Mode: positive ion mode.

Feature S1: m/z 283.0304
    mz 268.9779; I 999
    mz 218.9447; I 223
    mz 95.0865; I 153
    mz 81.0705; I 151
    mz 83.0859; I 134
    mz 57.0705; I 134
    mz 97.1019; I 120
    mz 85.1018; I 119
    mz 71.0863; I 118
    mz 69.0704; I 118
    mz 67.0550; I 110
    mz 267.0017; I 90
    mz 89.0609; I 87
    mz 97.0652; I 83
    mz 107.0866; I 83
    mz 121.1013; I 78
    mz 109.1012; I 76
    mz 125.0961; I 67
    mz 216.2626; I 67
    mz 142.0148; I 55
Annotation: Reads as inorganic or metal-containing ion. This scan alone may not settle the call. RT 12.0 min.

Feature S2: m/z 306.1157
    mz 232.0427; I 999; ann C12H10NO2S+ loss of C4H10O
    mz 288.1053; I 975; ann C16H18NO2S+ loss of H2O
    mz 306.1159; I 419; ann C16H20NO3S+ (precursor)
    mz 246.0586; I 48; ann C13H12NO2S+ loss of C3H8O
    mz 204.0474; I 38
Annotation: Likely formula C16H19NO3S ([M+H]+, ion C16H20NO3S+). RT 12.1 min.

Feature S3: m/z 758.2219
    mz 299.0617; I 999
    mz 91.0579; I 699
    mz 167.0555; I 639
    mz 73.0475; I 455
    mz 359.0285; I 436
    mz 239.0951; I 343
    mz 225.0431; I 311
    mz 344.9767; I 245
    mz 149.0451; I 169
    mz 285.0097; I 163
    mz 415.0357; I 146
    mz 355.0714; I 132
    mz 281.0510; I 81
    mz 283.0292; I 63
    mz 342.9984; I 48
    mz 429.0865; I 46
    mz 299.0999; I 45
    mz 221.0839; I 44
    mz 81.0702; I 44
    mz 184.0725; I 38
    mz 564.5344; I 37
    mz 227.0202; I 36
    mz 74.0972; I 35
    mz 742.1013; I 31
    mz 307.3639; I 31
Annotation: Reads as siloxane background ion. RT 12.1 min.

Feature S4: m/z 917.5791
    mz 551.2655; I 999; ann C33H35N4O4+
    mz 552.2734; I 225; ann C30H38N3O7+
    mz 639.2822; I 120; ann C36H39N4O7+
    mz 479.2433; I 104; ann C29H35O6+
    mz 537.2490; I 86
    mz 830.5742; I 82; ann C55H76NO5+ loss of CHN3O2
    mz 579.2637; I 69
    mz 547.2357; I 53; ann C33H31N4O4+
    mz 607.2502; I 50
    mz 493.2608; I 49
    mz 465.2288; I 39
    mz 503.2422; I 37
    mz 523.2308; I 34
    mz 917.5724; I 30; ann C56H77N4O7+ (precursor)
Annotation: Tentative composition C56H77N4O7+. RT 12.1 min.
Ranked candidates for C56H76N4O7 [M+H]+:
C=Cc1c(C)c2cc3nc(c4c5nc(cc6[nH]c(cc1[nH]2)c(C)c6CC)C(C)=C5C(=O)OC4(OC)C(=O)OC)C(CCC(=O)OCC=C(C)CCCC(C)CCCC(C)CCCC(C)C)C3C: 0.17
C=Cc1c2[nH]c(c1C)C=C1N=C(C(=C(O)C(=O)OC)C3=NC(=CC4=NC(=C2)C(C)=C4CC)C(C)=C3C(=O)OC)C(CCC(=O)OCC=C(C)CCCC(C)CCCC(C)CCCC(C)C)C1C: 0.06
not listed: 0.77

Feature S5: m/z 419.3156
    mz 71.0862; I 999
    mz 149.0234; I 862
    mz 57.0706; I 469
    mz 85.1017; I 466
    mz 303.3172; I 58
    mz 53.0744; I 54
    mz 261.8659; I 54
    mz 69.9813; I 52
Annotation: Fragments with one fitting formula: 85.1017 C6H13+, 71.0862 C5H11+. RT 12.1 min.

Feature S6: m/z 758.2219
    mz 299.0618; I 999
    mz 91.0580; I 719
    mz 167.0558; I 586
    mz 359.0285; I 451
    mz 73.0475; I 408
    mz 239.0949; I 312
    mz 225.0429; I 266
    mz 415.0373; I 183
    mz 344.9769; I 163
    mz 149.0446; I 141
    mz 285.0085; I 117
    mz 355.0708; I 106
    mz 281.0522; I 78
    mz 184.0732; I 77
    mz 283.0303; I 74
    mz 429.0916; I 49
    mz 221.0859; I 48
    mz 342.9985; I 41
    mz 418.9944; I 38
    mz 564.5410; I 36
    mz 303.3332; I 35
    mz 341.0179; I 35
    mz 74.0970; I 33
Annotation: Reads as siloxane background ion. RT 12.2 min.

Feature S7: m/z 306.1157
    mz 232.0426; I 999; ann C12H10NO2S+ loss of C4H10O
    mz 288.1053; I 939; ann C16H18NO2S+ loss of H2O
    mz 306.1159; I 466; ann C16H20NO3S+ (precursor)
    mz 246.0584; I 51; ann C13H12NO2S+ loss of C3H8O
    mz 204.0479; I 48; ann C11H10NOS+ loss of C5H10O2
    mz 219.8442; I 42
    mz 288.1376; I 34
Annotation: Likely formula C16H19NO3S ([M+H]+, ion C16H20NO3S+). RT 12.2 min.

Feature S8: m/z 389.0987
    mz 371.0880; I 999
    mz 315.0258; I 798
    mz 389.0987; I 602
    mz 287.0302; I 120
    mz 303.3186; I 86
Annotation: Precursor loses H2O to 371.0880. Ranked ion formulas (unconfirmed): C18H17N2O8+, score 0.46. RT 12.2 min.

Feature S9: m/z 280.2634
    mz 95.0860; I 999; ann C7H11+ loss of C11H23NO
    mz 81.0704; I 868; ann C6H9+ loss of C12H25NO
    mz 69.0705; I 819; ann C5H9+
    mz 83.0861; I 774; ann C6H11+ loss of C12H23NO
    mz 109.1015; I 715; ann C8H13+ loss of C10H21NO
    mz 263.2373; I 614; ann C18H31O+ loss of NH3
    mz 67.0549; I 569; ann C5H7+
    mz 97.1017; I 552; ann C7H13+ loss of C11H21NO
    mz 245.2265; I 463; ann C18H29+ loss of H2O + NH3
    mz 55.0549; I 397; ann C4H7+
    mz 280.2635; I 388; ann C18H34NO+ (precursor)
    mz 123.1170; I 362; ann C9H15+ loss of C9H19NO
    mz 57.0706; I 268; ann C4H9+
    mz 121.1015; I 256; ann C9H13+ loss of C9H21NO
    mz 133.1016; I 255; ann C10H13+ loss of C8H21NO
    mz 93.0703; I 227; ann C7H9+ loss of C11H25NO
    mz 107.0859; I 220; ann C8H11+ loss of C10H23NO
    mz 114.0915; I 211; ann C6H12NO+ loss of C12H22
    mz 135.1172; I 201; ann C10H15+ loss of C8H19NO
    mz 149.1328; I 195; ann C11H17+ loss of C7H17NO
    mz 147.1165; I 195; ann C11H15+ loss of C7H19NO
    mz 100.0761; I 190; ann C5H10NO+ loss of C13H24
    mz 175.1480; I 175
    mz 111.1172; I 167; ann C8H15+ loss of C10H19NO
    mz 137.1325; I 167; ann C10H17+ loss of C8H17NO
    mz 161.1321; I 160
    mz 151.1486; I 159; ann C11H19+ loss of C7H15NO
    mz 97.0653; I 146; ann C6H9O+ loss of C12H25N
Annotation: Tentatively the lipid FA 18:2 amide (C18H33NO, [M+H]+). RT 12.2 min.

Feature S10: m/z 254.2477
    mz 83.0861; I 999; ann C6H11+ loss of C10H21NO
    mz 69.0705; I 878; ann C5H9+ loss of C11H23NO
    mz 97.1016; I 713; ann C7H13+ loss of C9H19NO
    mz 57.0706; I 628; ann C4H9+ loss of C12H23NO
    mz 254.2478; I 592; ann C16H32NO+ (precursor)
    mz 219.2105; I 396; ann C16H27+ loss of H2O + NH3
    mz 81.0704; I 326; ann C6H9+ loss of C10H23NO
    mz 114.0917; I 310; ann C6H12NO+ loss of C10H20
    mz 95.0860; I 307; ann C7H11+ loss of C9H21NO
    mz 55.0549; I 293; ann C4H7+ loss of C12H25NO
    mz 100.0761; I 286; ann C5H10NO+ loss of C11H22
    mz 135.1167; I 278; ann C10H15+ loss of C6H17NO
    mz 71.0861; I 269; ann C5H11+ loss of C11H21NO
    mz 149.1324; I 259
    mz 121.1015; I 255; ann C9H13+ loss of C7H19NO
    mz 111.0808; I 237; ann C7H11O+ loss of C9H21N
    mz 111.1173; I 231; ann C8H15+ loss of C8H17NO
    mz 109.1014; I 216; ann C8H13+ loss of C8H19NO
    mz 237.2218; I 205; ann C16H29O+ loss of NH3
    mz 97.0653; I 189; ann C6H9O+ loss of C10H23N
    mz 86.0606; I 179; ann C4H8NO+ loss of C12H24
    mz 93.0703; I 173; ann C7H9+ loss of C9H23NO
    mz 128.1070; I 154; ann C7H14NO+ loss of C9H18
    mz 107.0861; I 154; ann C8H11+ loss of C8H21NO
    mz 123.1171; I 153; ann C9H15+ loss of C7H17NO
    mz 85.1017; I 134; ann C6H13+ loss of C10H19NO
    mz 163.1482; I 130
    mz 67.0549; I 124; ann C5H7+ loss of C11H25NO
Annotation: Likely formula C16H31NO ([M+H]+, ion C16H32NO+). RT 12.2 min.

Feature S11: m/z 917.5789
    mz 551.2654; I 999; ann C33H35N4O4+
    mz 552.2734; I 215; ann C30H38N3O7+
    mz 639.2820; I 119; ann C36H39N4O7+
    mz 479.2435; I 99; ann C29H35O6+
    mz 537.2501; I 88; ann C32H33N4O4+
    mz 830.5697; I 73
    mz 579.2614; I 64; ann C34H35N4O5+
    mz 493.2604; I 57
    mz 607.2579; I 50; ann C35H35N4O6+
    mz 503.2426; I 43
    mz 547.2344; I 39
    mz 621.2679; I 38
    mz 519.2438; I 34
    mz 523.2357; I 33
    mz 465.2289; I 33
Annotation: Tentative composition C56H77N4O7+. RT 12.2 min.
Ranked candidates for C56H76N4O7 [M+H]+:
C=Cc1c(C)c2cc3nc(c4c5nc(cc6[nH]c(cc1[nH]2)c(C)c6CC)C(C)=C5C(=O)OC4(OC)C(=O)OC)C(CCC(=O)OCC=C(C)CCCC(C)CCCC(C)CCCC(C)C)C3C: 0.17
C=Cc1c2[nH]c(c1C)C=C1N=C(C(=C(O)C(=O)OC)C3=NC(=CC4=NC(=C2)C(C)=C4CC)C(C)=C3C(=O)OC)C(CCC(=O)OCC=C(C)CCCC(C)CCCC(C)CCCC(C)C)C1C: 0.06
not listed: 0.77

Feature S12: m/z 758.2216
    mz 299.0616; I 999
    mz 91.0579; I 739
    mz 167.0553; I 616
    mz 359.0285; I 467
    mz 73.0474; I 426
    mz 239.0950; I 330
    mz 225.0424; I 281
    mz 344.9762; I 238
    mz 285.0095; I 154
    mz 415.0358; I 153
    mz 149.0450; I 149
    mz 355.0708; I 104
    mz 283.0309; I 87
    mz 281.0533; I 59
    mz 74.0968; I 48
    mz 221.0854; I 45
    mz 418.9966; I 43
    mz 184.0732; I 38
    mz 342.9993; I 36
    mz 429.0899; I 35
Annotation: Reads as siloxane background ion. RT 12.2 min.

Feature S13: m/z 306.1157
    mz 232.0427; I 999; ann C12H10NO2S+ loss of C4H10O
    mz 288.1051; I 965; ann C16H18NO2S+ loss of H2O
    mz 306.1158; I 475; ann C16H20NO3S+ (precursor)
    mz 303.3287; I 69
    mz 204.0475; I 47; ann C11H10NOS+ loss of C5H10O2
    mz 288.0678; I 38
    mz 246.0593; I 37
Annotation: Likely formula C16H19NO3S ([M+H]+, ion C16H20NO3S+). RT 12.3 min.

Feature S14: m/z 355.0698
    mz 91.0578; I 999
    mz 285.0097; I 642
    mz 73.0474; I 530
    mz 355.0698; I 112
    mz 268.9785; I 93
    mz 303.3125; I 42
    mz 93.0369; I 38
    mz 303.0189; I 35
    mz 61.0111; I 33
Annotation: Reads as siloxane background ion. RT 12.3 min.

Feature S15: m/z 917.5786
    mz 551.2656; I 999; ann C33H35N4O4+
    mz 552.2731; I 243; ann C30H38N3O7+
    mz 639.2806; I 145
    mz 479.2440; I 82
    mz 830.5699; I 75
    mz 579.2614; I 67; ann C34H35N4O5+
    mz 537.2502; I 65; ann C32H33N4O4+
    mz 621.2697; I 50
    mz 607.2572; I 50; ann C35H35N4O6+
    mz 503.2440; I 43
    mz 547.2349; I 40
    mz 493.2572; I 37
    mz 465.2289; I 35
    mz 519.2382; I 34
Annotation: Tentative composition C56H77N4O7+. RT 12.3 min.
Ranked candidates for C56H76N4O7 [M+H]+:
C=Cc1c(C)c2cc3nc(c4c5nc(cc6[nH]c(cc1[nH]2)c(C)c6CC)C(C)=C5C(=O)OC4(OC)C(=O)OC)C(CCC(=O)OCC=C(C)CCCC(C)CCCC(C)CCCC(C)C)C3C: 0.17
C=Cc1c2[nH]c(c1C)C=C1N=C(C(=C(O)C(=O)OC)C3=NC(=CC4=NC(=C2)C(C)=C4CC)C(C)=C3C(=O)OC)C(CCC(=O)OCC=C(C)CCCC(C)CCCC(C)CCCC(C)C)C1C: 0.06
not listed: 0.77

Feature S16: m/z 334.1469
    mz 316.1365; I 999; ann C18H22NO2S+ loss of H2O
    mz 232.0427; I 976; ann C12H10NO2S+ loss of C6H14O
    mz 334.1470; I 177; ann C18H24NO3S+ (precursor)
    mz 246.0574; I 60
    mz 204.0480; I 39
Annotation: Likely formula C18H23NO3S ([M+H]+, ion C18H24NO3S+). RT 12.3 min.

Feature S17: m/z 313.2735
    mz 57.0706; I 999; ann C4H9+
    mz 71.0863; I 702; ann C5H11+
    mz 313.2740; I 503; ann C19H37O3+ (precursor)
    mz 85.1016; I 343; ann C6H13+
    mz 95.0861; I 337; ann C7H11+
    mz 81.0706; I 290; ann C6H9+
    mz 57.0342; I 277; ann C3H5O+
    mz 83.0863; I 205; ann C6H11+
    mz 109.1017; I 188; ann C8H13+
    mz 69.0705; I 156; ann C5H9+
    mz 67.0548; I 130; ann C5H7+
    mz 123.1171; I 103; ann C9H15+ loss of C10H22O3
    mz 55.0549; I 89; ann C4H7+
    mz 257.2484; I 87; ann C16H33O2+ loss of C3H4O
    mz 97.1019; I 81; ann C7H13+
    mz 267.2098; I 59
Annotation: Likely the lipid MG 16:0 (C19H38O4, [M+H-H2O]+). RT 12.3 min.

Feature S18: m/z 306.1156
    mz 288.1053; I 999; ann C16H18NO2S+ loss of H2O
    mz 232.0427; I 992; ann C12H10NO2S+ loss of C4H10O
    mz 306.1158; I 464; ann C16H20NO3S+ (precursor)
    mz 303.3232; I 76
    mz 204.0475; I 57; ann C11H10NOS+ loss of C5H10O2
    mz 246.0572; I 35
    mz 288.1426; I 32
Annotation: Likely formula C16H19NO3S ([M+H]+, ion C16H20NO3S+). RT 12.3 min.

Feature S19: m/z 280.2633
    mz 95.0860; I 999; ann C7H11+ loss of C11H23NO
    mz 81.0704; I 903; ann C6H9+ loss of C12H25NO
    mz 69.0705; I 861; ann C5H9+
    mz 83.0861; I 734; ann C6H11+ loss of C12H23NO
    mz 263.2368; I 695; ann C18H31O+ loss of NH3
    mz 109.1015; I 668; ann C8H13+ loss of C10H21NO
    mz 97.1016; I 554; ann C7H13+ loss of C11H21NO
    mz 245.2262; I 525; ann C18H29+ loss of H2O + NH3
    mz 67.0549; I 483; ann C5H7+
    mz 55.0549; I 394; ann C4H7+
    mz 123.1170; I 364; ann C9H15+ loss of C9H19NO
    mz 280.2634; I 355; ann C18H34NO+ (precursor)
    mz 121.1013; I 256; ann C9H13+ loss of C9H21NO
    mz 57.0706; I 252; ann C4H9+
    mz 133.1013; I 248; ann C10H13+ loss of C8H21NO
    mz 149.1326; I 229; ann C11H17+ loss of C7H17NO
    mz 135.1169; I 228; ann C10H15+ loss of C8H19NO
    mz 114.0916; I 214; ann C6H12NO+ loss of C12H22
    mz 147.1168; I 213; ann C11H15+ loss of C7H19NO
    mz 107.0858; I 210; ann C8H11+ loss of C10H23NO
    mz 100.0761; I 199; ann C5H10NO+ loss of C13H24
    mz 163.1482; I 197; ann C12H19+ loss of C6H15NO
    mz 93.0703; I 186; ann C7H9+ loss of C11H25NO
    mz 137.1326; I 180; ann C10H17+ loss of C8H17NO
    mz 161.1325; I 170
    mz 111.1171; I 166; ann C8H15+ loss of C10H19NO
    mz 119.0857; I 154; ann C9H11+ loss of C9H23NO
    mz 165.1638; I 152; ann C12H21+ loss of C6H13NO
Annotation: Tentatively the lipid FA 18:2 amide (C18H33NO, [M+H]+). RT 12.4 min.

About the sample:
Organism or sample type: Stanieria cyanosphaera SAG 33.87
Mass spectrometer: Q Exactive HF
Preparation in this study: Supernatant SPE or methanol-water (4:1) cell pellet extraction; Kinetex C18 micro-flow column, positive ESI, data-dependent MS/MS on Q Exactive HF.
This injection: extract: solid-phase extraction of supernatant; material: culture supernatant (SPE); method: C18 reverse phase, positive ESI, Q Exactive HF
Dataset: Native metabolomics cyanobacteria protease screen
